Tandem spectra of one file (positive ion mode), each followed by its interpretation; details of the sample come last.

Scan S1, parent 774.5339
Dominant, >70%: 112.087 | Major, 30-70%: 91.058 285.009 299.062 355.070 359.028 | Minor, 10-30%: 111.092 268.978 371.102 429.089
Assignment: Reads as siloxane background ion. tR 742 s.

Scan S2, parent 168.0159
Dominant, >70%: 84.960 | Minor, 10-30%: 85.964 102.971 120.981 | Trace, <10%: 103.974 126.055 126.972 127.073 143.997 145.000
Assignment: Reads as inorganic or metal-containing ion. tR 793 s.

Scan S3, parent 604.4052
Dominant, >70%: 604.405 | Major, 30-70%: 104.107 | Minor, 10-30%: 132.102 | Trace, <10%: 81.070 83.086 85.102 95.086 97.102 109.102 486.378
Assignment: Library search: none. Formula: undetermined. Small ions: 132.102 C6H14NO2+, 109.102 C8H13+, 104.107 C5H14NO+, 97.102 C7H13+, 95.086 C7H11+, 85.102 C6H13+, 83.086 C6H11+, 81.070 C6H9+. Commonly read as 104.107 (choline), though other structures fit. tR 704 s.

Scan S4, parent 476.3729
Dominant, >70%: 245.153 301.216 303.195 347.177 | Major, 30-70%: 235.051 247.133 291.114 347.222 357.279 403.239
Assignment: Ion formula C29H50NO4+; adduct and structure open. A better scan would help confirm this. tR 703 s.

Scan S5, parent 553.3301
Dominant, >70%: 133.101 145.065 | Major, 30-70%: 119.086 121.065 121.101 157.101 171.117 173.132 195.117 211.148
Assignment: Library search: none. Formula candidates: C37H45O4+, score 0.64. The first would be C37H44O4 as [M+H]+. If C37H45O4+: fragment formulas: 211.148 C16H19+, 195.117 C15H15+, 173.132 C13H17+, 171.117 C13H15+, 157.101 C12H13+, 145.065 C10H9O+, 133.101 C10H13+, 121.101 C9H13+, 121.065 C8H9O+, 119.086 C9H11+. tR 691 s.

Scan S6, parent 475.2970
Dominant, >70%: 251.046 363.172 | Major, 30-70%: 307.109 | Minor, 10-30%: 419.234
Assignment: Ion formula C28H44O4P+; adduct and structure open. tR 764 s.

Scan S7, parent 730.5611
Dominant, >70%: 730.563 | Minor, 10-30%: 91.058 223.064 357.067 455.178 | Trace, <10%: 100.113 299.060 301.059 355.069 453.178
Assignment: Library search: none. Formula: undetermined. Small ions: 100.113 C6H14N+. tR 709 s.

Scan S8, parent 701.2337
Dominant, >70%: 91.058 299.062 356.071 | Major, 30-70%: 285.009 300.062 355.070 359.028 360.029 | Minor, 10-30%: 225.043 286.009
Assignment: Reads as siloxane background ion. tR 726 s.

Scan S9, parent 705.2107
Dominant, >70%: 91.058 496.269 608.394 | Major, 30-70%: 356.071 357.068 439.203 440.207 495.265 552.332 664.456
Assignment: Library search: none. Formula: undetermined. tR 725 s.

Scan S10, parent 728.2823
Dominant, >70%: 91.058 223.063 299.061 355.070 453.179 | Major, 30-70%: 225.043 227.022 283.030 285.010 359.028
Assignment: Reads as siloxane background ion. tR 710 s.

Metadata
Source given for the study: environmental samples
Mass spectrometer: Q Exactive
Preparation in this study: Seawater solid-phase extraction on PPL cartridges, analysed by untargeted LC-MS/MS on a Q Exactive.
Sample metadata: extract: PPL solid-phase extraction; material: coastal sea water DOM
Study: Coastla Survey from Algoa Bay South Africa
